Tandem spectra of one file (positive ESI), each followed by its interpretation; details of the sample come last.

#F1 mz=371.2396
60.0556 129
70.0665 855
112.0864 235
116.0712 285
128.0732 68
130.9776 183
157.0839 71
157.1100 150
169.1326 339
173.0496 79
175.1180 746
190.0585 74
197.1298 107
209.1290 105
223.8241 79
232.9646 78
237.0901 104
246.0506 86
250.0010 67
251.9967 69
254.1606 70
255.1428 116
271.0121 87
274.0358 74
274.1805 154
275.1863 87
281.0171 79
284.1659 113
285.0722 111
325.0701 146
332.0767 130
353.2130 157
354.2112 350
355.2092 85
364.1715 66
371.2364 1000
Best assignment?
By mass alone: 112.0864 C5H10N3+.

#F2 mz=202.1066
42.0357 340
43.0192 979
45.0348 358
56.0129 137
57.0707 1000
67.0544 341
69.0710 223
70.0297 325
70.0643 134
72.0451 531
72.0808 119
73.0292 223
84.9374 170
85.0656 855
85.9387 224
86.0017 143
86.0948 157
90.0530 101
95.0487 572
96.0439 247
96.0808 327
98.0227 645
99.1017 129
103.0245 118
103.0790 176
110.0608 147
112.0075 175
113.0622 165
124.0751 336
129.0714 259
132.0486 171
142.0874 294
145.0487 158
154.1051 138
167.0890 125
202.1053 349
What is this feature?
Ion formula C9H16NO4+; adduct and structure open.

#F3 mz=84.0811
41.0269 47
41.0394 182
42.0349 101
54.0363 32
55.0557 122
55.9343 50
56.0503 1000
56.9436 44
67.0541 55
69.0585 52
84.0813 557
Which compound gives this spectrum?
Neutral losses: C2H4 to 56.0503, C3H6 to 42.0349. By mass alone: 67.0541 C5H7+.

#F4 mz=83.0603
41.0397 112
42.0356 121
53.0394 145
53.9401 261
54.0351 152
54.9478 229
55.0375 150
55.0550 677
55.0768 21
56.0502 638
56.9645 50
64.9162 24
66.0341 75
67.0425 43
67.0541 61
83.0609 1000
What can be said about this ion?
Best ion formula, uncertain: C4H7N2+. This spectrum alone may not be enough to confirm it.

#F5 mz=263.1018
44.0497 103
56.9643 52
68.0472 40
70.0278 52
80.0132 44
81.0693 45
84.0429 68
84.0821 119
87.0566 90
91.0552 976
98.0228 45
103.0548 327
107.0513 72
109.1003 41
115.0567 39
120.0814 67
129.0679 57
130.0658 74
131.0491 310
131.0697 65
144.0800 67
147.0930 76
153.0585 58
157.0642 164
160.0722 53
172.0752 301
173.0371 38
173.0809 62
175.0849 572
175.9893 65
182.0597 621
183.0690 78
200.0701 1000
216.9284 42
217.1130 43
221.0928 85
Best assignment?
Ion formula C13H15N2O4+; adduct and structure open. A better scan would help confirm this.
Ranked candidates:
Asp-Phe, NC(CC(=O)O)C(=O)NC(Cc1ccccc1)C(=O)O as [M+H-H2O]+: 30%
O=C(O)CC1NC(=O)C(Cc2ccccc2)NC1=O as [M+H]+: 5%
other: 65%
Peaks:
200.0701: C12H10NO2+ loss of CH5NO2
182.0597: C12H8NO+ loss of CH7NO3
172.0752: C11H10NO+ loss of C2H5NO3
157.0642: C11H9O+ loss of C2H6N2O3
144.0800: C10H10N+ loss of C3H5NO4
131.0697: C6H11O3+ loss of C7H4N2O
131.0491: C9H7O+ loss of C4H8N2O3
130.0658: C9H8N+ loss of C4H7NO4
120.0814: C8H10N+ loss of C5H5NO4
103.0548: C8H7+ loss of C5H8N2O4
98.0228: C4H4NO2+ loss of C9H11NO2
81.0693: C6H9+ loss of C7H6N2O4
80.0132: C4H2NO+ loss of C9H13NO3
70.0278: C3H4NO+ loss of C10H11NO3
44.0497: C2H6N+

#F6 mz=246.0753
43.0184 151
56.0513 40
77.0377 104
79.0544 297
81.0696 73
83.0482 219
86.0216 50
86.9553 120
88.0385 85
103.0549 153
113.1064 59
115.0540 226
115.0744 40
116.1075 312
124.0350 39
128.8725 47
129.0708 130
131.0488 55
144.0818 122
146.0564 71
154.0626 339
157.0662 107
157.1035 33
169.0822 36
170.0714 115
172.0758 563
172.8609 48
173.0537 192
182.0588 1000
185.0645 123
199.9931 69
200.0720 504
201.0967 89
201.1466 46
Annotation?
Best ion formula, uncertain: C13H12NO4+.
Ranked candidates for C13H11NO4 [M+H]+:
2-(2,5-dioxopyrrol-1-yl)-3-phenylpropanoic acid, O=C(O)C(Cc1ccccc1)N1C(=O)C=CC1=O: 19%
Spathullin A, O=C(O)c1ccc2n1Cc1c(ccc(O)c1O)C2: 9%
other: 72%
Peaks:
182.0588: C12H8NO+ loss of CH2O2 + H2O
172.0758: C11H10NO+ loss of C2H2O3
170.0714: C12H10O+•
131.0488: C9H7O+ loss of C4H5NO3
115.0540: C9H7+ loss of C4H5NO4
103.0549: C8H7+ loss of C5H5NO4
88.0385: C3H6NO2+ loss of C10H6O2
83.0482: C5H7O+ loss of C8H5NO3
79.0544: C6H7+ loss of C7H5NO4
77.0377: C6H5+ loss of C7H7NO4
43.0184: C2H3O+

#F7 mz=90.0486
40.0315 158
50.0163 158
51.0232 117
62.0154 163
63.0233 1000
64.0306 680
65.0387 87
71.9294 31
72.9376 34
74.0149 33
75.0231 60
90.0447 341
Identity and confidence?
By mass alone: 63.0233 C5H3+, 51.0232 C4H3+.

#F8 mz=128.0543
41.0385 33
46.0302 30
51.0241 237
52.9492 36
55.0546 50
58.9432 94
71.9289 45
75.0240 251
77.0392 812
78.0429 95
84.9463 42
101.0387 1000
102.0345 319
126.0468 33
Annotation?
By mass alone: 55.0546 C4H7+.

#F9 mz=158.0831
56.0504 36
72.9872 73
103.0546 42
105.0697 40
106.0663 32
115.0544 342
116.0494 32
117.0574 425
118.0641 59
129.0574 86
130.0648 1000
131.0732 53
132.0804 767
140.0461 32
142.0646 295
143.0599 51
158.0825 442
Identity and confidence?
By mass alone: 143.0599 C9H7N2+, 142.0646 C10H8N+, 130.0648 C9H8N+, 115.0544 C9H7+.

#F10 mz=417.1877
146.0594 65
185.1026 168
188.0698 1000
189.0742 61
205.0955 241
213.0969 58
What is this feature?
No annotation.

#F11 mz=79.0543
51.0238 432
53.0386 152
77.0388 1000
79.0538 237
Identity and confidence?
Best ion formula, uncertain: C6H7+.

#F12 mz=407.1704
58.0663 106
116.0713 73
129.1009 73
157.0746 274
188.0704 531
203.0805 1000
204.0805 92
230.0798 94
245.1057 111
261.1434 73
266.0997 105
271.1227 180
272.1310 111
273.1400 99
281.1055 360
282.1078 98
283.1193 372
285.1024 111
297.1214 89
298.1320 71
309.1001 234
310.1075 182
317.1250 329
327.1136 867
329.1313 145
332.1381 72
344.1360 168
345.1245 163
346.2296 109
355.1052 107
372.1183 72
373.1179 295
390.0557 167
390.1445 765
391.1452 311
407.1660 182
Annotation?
Ion C22H23N4O4+, likely [M+H]+ of C22H22N4O4; structure open.
Ranked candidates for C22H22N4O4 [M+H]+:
NC(Cc1c(-c2[nH]c3ccccc3c2CC(N)C(=O)O)[nH]c2ccccc12)C(=O)O: 53%
NC(Cc1cn(C2(CC(N)C(=O)O)C=Nc3ccccc32)c2ccccc12)C(=O)O: 4%
other: 43%
Peaks:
407.1660: C22H23N4O4+ (precursor)
390.1445: C22H20N3O4+ loss of NH3
332.1381: C20H18N3O2+ loss of C2H5NO2
317.1250: C15H17N4O4+ loss of C7H6
310.1075: C18H16NO4+ loss of C4H7N3
309.1001: C18H15NO4+•
285.1024: C19H13N2O+ loss of C3H10N2O3
283.1193: C15H15N4O2+ loss of C7H8O2
281.1055: C20H13N2+ loss of C2H10N2O4
272.1310: C19H16N2+•
271.1227: C19H15N2+ loss of C3H8N2O4
266.0997: C11H14N4O4+•
230.0798: C13H12NO3+ loss of C9H11N3O
204.0805: C15H10N+
203.0805: C11H11N2O2+
188.0704: C11H10NO2+
116.0713: C5H10NO2+

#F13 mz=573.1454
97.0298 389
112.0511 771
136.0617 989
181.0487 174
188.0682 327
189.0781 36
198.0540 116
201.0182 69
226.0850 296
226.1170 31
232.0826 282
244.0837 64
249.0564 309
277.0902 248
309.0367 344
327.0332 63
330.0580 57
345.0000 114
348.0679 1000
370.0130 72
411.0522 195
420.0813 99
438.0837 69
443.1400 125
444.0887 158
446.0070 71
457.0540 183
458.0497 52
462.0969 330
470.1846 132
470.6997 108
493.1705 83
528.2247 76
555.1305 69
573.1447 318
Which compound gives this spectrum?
[M+H]+ of C19H25N8O11P; a weak lead is Nc1ccn(C2OC(CO)C(O)C2OP(=O)(O)OCC2OC(n3cnc4c(N)ncnc43)C(O)C2O)c(=O)n1 or something close to it.
Ranked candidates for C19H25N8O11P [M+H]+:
Nc1ccn(C2OC(COP(=O)(O)OC3C(CO)OC(n4cnc5c(N)ncnc54)C3O)C(O)C2O)c(=O)n1: 16%
Nc1ccn(C2OC(CO)C(O)C2OP(=O)(O)OCC2OC(n3cnc4c(N)ncnc43)C(O)C2O)c(=O)n1: 15%
CpA, Nc1ccn(C2OC(CO)C(OP(=O)(O)OCC3OC(n4cnc5c(N)ncnc54)C(O)C3O)C2O)c(=O)n1: 14%
Nc1ccn(C2OC(COP(=O)(O)OC3C(O)C(CO)OC3n3cnc4c(N)ncnc43)C(O)C2O)c(=O)n1: 7%
other: 48%
Peaks:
573.1447: C19H26N8O11P+ (precursor)
470.1846: C17H26N8O8+•
458.0497: C18H13N5O8P+ loss of CH13N3O3
446.0070: C11H9N7O11P+ loss of C8H17N
420.0813: C15H15N7O6P+ loss of C4H11NO5
345.0000: C12H10O10P+
244.0837: C9H15N3O3P+
232.0826: C10H10N5O2+
136.0617: C5H6N5+

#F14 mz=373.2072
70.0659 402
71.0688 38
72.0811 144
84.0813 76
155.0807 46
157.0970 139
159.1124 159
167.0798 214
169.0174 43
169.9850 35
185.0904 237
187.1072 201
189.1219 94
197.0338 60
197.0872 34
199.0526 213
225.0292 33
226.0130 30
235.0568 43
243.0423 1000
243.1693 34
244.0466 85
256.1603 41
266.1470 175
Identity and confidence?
Best ion formula, uncertain: C16H29N4O6+.

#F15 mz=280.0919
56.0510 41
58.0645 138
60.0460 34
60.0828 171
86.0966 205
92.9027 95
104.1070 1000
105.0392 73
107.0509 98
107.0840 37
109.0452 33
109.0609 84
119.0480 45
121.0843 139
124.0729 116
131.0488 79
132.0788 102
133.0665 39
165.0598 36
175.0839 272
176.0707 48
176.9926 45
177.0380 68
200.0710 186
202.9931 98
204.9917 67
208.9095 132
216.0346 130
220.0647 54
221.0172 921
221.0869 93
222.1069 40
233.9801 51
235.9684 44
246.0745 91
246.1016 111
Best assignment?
Tentatively Glycero-3-phosphocholine, C[N+](C)(C)CCOP(=O)([O-])OCC(O)CO (C8H20NO6P, [M+Na]+). Class: Glycerophospholipids.
Ranked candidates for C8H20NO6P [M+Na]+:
Glycero-3-phosphocholine, C[N+](C)(C)CCOP(=O)([O-])OCC(O)CO: 58%
beta-glycerylphosphocholine, C[N+](C)(C)CCOP(=O)([O-])OC(CO)CO: 11%
other: 31%
Peaks:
221.0172: C5H11NaO6P+ loss of C3H9N
176.9926: C3H7NaO5P+ loss of C5H13NO
124.0729: C5H11NNaO+ loss of C3H9O5P
119.0480: C8H7O+ loss of H13NNaO5P
104.1070: C5H14NO+ loss of C3H6NaO5P
86.0966: C5H12N+ loss of C3H8NaO6P
58.0645: C3H8N+

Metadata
Species: Homo sapiens
Acquired on: 6545 Q-TOF LC/MS
Study: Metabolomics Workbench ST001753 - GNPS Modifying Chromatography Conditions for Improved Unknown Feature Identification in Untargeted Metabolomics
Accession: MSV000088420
